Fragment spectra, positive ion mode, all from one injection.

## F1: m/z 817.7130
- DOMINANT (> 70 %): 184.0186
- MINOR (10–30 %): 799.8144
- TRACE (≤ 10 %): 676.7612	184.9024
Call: Tentative composition C47H98N2O6P+. A better scan would help confirm this. RT = 3919 s

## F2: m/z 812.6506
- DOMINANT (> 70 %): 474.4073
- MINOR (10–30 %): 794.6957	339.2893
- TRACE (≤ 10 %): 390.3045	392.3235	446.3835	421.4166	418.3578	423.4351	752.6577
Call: C47H91NO7P+; most likely C47H90NO7P as [M+H]+. No structure assigned. Class: Glycerophospholipids. A better scan would help confirm this. Confidence 0.92. RT = 3921 s.
Peak formulas, by exact mass: 339.2893 C21H39O3+ | 474.4073 C27H57NO3P+

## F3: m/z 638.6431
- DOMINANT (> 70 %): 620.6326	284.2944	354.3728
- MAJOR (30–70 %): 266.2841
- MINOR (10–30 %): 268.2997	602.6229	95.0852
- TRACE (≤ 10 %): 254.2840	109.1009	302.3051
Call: Likely the lipid Cer 41:0;O2 (C41H83NO3, [M+H]+). Confidence 0.81. RT = 3921 s.
Peak formulas, by exact mass: 95.0852 C7H11+ | 109.1009 C8H13+ | 254.2840 C17H36N+ | 266.2841 C18H36N+ | 268.2997 C18H38N+ | 284.2944 C18H38NO+ | 302.3051 C18H40NO2+ | 354.3728 C23H48NO+ | 602.6229 C41H80NO+ loss of 2 H2O | 620.6326 C41H82NO2+ loss of H2O

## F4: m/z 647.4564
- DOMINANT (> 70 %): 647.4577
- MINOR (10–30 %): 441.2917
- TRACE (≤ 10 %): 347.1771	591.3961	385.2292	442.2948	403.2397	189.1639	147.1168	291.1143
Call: [M+H]+ of C42H63O3P; best candidate, uncertain: Irgafos 168, CC(C)(C)c1ccc(OP(Oc2ccc(C(C)(C)C)cc2C(C)(C)C)Oc2ccc(C(C)(C)C)cc2C(C)(C)C)c(C(C)(C)C)c1. Confidence 0.61. RT = 3925 s.
Peak formulas, by exact mass: 147.1168 C11H15+ | 189.1639 C14H21+ | 291.1143 C16H20O3P+ | 347.1771 C20H28O3P+ | 403.2397 C24H36O3P+ | 591.3961 C38H56O3P+ loss of C4H8 | 647.4577 C42H64O3P+ (precursor)
Ranked candidates for C42H63O3P [M+H]+: Irgafos 168, CC(C)(C)c1ccc(OP(Oc2ccc(C(C)(C)C)cc2C(C)(C)C)Oc2ccc(C(C)(C)C)cc2C(C)(C)C)c(C(C)(C)C)c1, p=61% | tris(3,5-ditert-butylphenyl) phosphite, CC(C)(C)c1cc(OP(Oc2cc(C(C)(C)C)cc(C(C)(C)C)c2)Oc2cc(C(C)(C)C)cc(C(C)(C)C)c2)cc(C(C)(C)C)c1, p=7% | other, p=32%

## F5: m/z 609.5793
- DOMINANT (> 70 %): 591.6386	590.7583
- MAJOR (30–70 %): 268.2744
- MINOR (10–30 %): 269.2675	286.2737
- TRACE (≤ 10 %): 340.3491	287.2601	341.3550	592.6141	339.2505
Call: Likely inorganic or metal-containing ion. A better scan would help confirm this. Confidence 0.78. RT = 3928 s

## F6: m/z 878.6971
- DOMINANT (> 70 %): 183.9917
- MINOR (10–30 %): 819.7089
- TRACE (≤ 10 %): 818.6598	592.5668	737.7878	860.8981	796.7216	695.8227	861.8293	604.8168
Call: Tentative composition C52H97NO7P+. A better scan would help confirm this. Confidence 0.70. RT = 3931 s.
Peak formulas, by exact mass: 183.9917 C7H5O4P+• | 592.5668 C38H74NO3+

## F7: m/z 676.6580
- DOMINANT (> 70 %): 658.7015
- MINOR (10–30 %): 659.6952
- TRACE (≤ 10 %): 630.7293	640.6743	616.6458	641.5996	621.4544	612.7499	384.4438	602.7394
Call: Composition C44H86NO3+; not identified further. A better scan would help confirm this. RT = 3932 s

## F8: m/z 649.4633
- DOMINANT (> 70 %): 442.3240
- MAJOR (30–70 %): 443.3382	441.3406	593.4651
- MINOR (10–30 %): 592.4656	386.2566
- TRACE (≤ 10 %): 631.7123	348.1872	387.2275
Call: Tentative composition C42H64O3P+. The selected precursor is its M+2 isotope peak. RT = 3933 s

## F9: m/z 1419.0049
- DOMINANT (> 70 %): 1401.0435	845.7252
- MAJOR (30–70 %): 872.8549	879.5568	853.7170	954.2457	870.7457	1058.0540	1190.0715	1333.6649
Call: Tentative composition C77H146NO17P2+. A better scan would help confirm this. Much of the strong signal is not assigned to this ion. RT = 3937 s

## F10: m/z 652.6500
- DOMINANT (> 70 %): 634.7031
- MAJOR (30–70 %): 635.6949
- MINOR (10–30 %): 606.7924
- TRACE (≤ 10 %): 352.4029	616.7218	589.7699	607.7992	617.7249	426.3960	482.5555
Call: Likely inorganic or metal-containing ion. Confidence 0.65. RT = 3938 s

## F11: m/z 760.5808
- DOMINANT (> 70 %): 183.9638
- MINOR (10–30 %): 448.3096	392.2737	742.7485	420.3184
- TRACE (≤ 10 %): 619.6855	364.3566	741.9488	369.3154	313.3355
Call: Tentative composition C42H83NO8P+. A better scan would help confirm this. Confidence 0.61. RT = 3939 s.
Peak formulas, by exact mass: 183.9638 C2H3NO7P+ | 364.3566 C24H46NO+ | 369.3154 C26H41O+

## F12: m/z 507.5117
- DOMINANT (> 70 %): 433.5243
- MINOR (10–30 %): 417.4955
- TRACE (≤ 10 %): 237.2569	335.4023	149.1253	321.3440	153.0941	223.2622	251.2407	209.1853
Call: Tentative composition C34H67O2+. A better scan would help confirm this. RT = 3944 s

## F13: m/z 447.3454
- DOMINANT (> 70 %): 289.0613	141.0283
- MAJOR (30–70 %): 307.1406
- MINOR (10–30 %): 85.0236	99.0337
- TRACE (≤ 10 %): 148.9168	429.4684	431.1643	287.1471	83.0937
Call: Tentative composition C28H47O4+. A better scan would help confirm this. Much of the strong signal is not assigned to this ion. RT = 3945 s

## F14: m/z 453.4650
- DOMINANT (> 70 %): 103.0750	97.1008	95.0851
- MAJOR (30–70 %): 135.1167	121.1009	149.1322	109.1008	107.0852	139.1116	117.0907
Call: Tentative composition C30H61O2+. Class: Fatty Acyls. Confidence 0.81. RT = 3946 s.
Peak formulas, by exact mass: 95.0851 C7H11+ | 97.1008 C7H13+ | 103.0750 C5H11O2+ | 107.0852 C8H11+ | 109.1008 C8H13+ | 117.0907 C6H13O2+ | 121.1009 C9H13+ | 135.1167 C10H15+ | 139.1116 C9H15O+ | 149.1322 C11H17+

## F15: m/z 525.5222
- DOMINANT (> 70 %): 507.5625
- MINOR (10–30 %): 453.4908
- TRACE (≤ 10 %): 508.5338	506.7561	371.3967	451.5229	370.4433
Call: Tentative composition C34H69O3+. This ion alone may not settle the call. RT = 3947 s

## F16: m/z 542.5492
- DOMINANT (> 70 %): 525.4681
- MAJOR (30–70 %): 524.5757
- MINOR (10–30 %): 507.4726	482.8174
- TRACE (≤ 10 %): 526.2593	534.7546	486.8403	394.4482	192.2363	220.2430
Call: Tentative composition C34H72NO3+. A better scan would help confirm this. Much of the strong signal is not assigned to this ion. RT = 3949 s

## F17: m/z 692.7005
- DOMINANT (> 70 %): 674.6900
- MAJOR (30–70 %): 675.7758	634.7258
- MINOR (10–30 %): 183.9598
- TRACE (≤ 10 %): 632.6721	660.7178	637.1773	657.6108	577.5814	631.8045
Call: Likely inorganic or metal-containing ion. Confidence 0.65. RT = 3951 s

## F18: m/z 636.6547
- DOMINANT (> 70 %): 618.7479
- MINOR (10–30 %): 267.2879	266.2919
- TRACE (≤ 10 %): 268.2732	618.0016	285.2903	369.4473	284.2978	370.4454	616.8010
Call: Tentative composition C42H84NO2+. The selected precursor is its M+2 isotope peak. RT = 3952 s

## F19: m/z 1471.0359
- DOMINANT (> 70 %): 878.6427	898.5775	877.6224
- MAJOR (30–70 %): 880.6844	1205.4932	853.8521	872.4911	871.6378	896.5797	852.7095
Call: Tentative composition C81H150NO17P2+. A better scan would help confirm this. Much of the strong signal is not assigned to this ion. RT = 3954 s

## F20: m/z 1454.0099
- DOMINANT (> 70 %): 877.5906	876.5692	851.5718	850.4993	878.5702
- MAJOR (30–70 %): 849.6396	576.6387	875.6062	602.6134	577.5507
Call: Tentative composition C81H147O17P2+. This ion alone may not settle the call. Much of the strong signal is not assigned to this ion. RT = 3960 s

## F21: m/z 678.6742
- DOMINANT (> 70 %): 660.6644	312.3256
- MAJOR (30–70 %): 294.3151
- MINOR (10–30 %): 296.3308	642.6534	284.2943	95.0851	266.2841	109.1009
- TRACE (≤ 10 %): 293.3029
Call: A weak lead: Cer 44:1;O2, C44H87NO3, [M+H]+. Confidence 0.65. RT = 3961 s.
Peak formulas, by exact mass: 95.0851 C7H11+ | 109.1009 C8H13+ | 266.2841 C18H36N+ | 284.2943 C18H38NO+ | 294.3151 C20H40N+ | 296.3308 C20H42N+ | 312.3256 C20H42NO+ | 642.6534 C44H84NO+ loss of 2 H2O | 660.6644 C44H86NO2+ loss of H2O

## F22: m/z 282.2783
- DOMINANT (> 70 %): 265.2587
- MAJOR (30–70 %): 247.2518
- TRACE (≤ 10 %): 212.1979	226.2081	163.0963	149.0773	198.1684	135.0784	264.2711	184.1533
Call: Tentative composition C18H36NO+. Much of the strong signal is not assigned to this ion. RT = 3962 s

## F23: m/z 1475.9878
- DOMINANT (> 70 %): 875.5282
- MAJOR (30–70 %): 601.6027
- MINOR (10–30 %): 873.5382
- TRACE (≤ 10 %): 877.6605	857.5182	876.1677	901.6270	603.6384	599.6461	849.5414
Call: Tentative composition C81H146NaO17P2+. A better scan would help confirm this. Much of the strong signal is not assigned to this ion. RT = 3967 s

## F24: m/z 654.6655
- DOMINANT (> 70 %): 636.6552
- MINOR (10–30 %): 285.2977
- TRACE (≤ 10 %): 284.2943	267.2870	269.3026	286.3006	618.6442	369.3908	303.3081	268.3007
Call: Tentative composition C42H86NO3+. The selected precursor is its M+2 isotope peak. RT = 3971 s

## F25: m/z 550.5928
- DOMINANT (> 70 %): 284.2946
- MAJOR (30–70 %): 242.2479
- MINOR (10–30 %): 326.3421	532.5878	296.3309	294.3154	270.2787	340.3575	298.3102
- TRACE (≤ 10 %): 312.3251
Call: Tentative composition C37H76NO+. Confidence 0.57. RT = 3976 s.
Peak formulas, by exact mass: 242.2479 C15H32NO+ | 270.2787 C17H36NO+ | 284.2946 C18H38NO+ | 294.3154 C20H40N+ | 296.3309 C20H42N+ | 298.3102 C19H40NO+ | 312.3251 C20H42NO+ | 326.3421 C21H44NO+ | 340.3575 C22H46NO+
Ranked candidates for C37H75NO [M+H]+: N-octadecylnonadecanamide, CCCCCCCCCCCCCCCCCCNC(=O)CCCCCCCCCCCCCCCCCC, p=10% | CCCCCCCCCCCCCCCCCCCCCCNC(=O)CCCCCCCCCCCCCC (in silico), p=4% | N-heptadecylicosanamide, CCCCCCCCCCCCCCCCCCCC(=O)NCCCCCCCCCCCCCCCCC, p=3% | CCCCCCCCCCCCCCCCCCCNC(=O)CCCCCCCCCCCCCCCCC (in silico), p=3% | other, p=80%

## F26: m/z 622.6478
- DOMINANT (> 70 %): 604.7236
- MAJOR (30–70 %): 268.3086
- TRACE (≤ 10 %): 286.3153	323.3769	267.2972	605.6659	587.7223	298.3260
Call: Composition C41H84NO2+; not identified further. A better scan would help confirm this. Much of the strong signal is not assigned to this ion. RT = 3979 s

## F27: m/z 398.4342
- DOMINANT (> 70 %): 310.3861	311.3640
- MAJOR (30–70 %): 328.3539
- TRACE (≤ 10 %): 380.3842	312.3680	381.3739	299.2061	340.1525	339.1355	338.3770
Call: Composition C26H56NO+; not identified further. A better scan would help confirm this. Much of the strong signal is not assigned to this ion. RT = 3982 s

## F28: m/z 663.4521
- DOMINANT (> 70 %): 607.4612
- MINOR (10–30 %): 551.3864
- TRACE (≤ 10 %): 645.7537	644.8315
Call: [M+H]+ of C42H63O4P, probably Tris(2,4-di-tert-butylphenyl)phosphate, CC(C)(C)c1ccc(OP(=O)(Oc2ccc(C(C)(C)C)cc2C(C)(C)C)Oc2ccc(C(C)(C)C)cc2C(C)(C)C)c(C(C)(C)C)c1. A better scan would help confirm this. Confidence 0.74. RT = 3983 s.
Ranked candidates for C42H63O4P [M+H]+: Tris(2,4-di-tert-butylphenyl)phosphate, CC(C)(C)c1ccc(OP(=O)(Oc2ccc(C(C)(C)C)cc2C(C)(C)C)Oc2ccc(C(C)(C)C)cc2C(C)(C)C)c(C(C)(C)C)c1, p=74% | tris(3,5-ditert-butylphenyl) phosphate, CC(C)(C)c1cc(OP(=O)(Oc2cc(C(C)(C)C)cc(C(C)(C)C)c2)Oc2cc(C(C)(C)C)cc(C(C)(C)C)c2)cc(C(C)(C)C)c1, p=4% | other, p=22%

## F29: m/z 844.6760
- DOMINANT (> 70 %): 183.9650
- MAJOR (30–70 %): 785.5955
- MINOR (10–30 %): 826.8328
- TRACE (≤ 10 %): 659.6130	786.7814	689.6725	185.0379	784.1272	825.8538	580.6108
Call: Tentative composition C48H95NO8P+. A better scan would help confirm this. RT = 3985 s

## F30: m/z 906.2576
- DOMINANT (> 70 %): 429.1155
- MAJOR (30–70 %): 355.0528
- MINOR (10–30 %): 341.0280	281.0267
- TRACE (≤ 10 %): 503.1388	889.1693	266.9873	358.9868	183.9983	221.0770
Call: Likely siloxane background ion. A better scan would help confirm this. Confidence 0.93. RT = 3987 s

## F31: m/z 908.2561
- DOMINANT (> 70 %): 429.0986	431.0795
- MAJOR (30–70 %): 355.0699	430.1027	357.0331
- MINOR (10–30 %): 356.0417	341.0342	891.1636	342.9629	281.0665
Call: Likely siloxane background ion. A better scan would help confirm this. Confidence 0.93. RT = 3988 s

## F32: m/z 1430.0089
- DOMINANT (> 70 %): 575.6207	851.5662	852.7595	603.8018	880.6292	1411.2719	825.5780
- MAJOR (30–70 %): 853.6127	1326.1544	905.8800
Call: Tentative composition C79H147O17P2+. This ion alone may not settle the call. Much of the strong signal is not assigned to this ion. RT = 3990 s

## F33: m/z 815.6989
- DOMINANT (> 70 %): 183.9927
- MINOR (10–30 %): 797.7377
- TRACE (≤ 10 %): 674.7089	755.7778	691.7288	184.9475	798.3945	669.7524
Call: Tentative composition C47H96N2O6P+. RT = 3994 s

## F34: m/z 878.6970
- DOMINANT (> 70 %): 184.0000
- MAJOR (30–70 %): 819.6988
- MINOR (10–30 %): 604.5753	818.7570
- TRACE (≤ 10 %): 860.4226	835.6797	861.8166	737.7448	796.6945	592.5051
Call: A weak lead: PC 44:3, C52H98NO8P, [M+H-H2O]+. Confidence 0.58. RT = 3995 s.
Peak formulas, by exact mass: 184.0000 C3H7NO6P+ | 819.6988 C51H96O5P+ loss of CHNO2

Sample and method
Organism: Homo sapiens
MS platform: LTQ Orbitrap Velos
Treatment: MERS-CoV delta4b mutant infection
Time: 24 hours
Method: lipidomics, positive mode
Material: Calu-3 2B4 cells
Project: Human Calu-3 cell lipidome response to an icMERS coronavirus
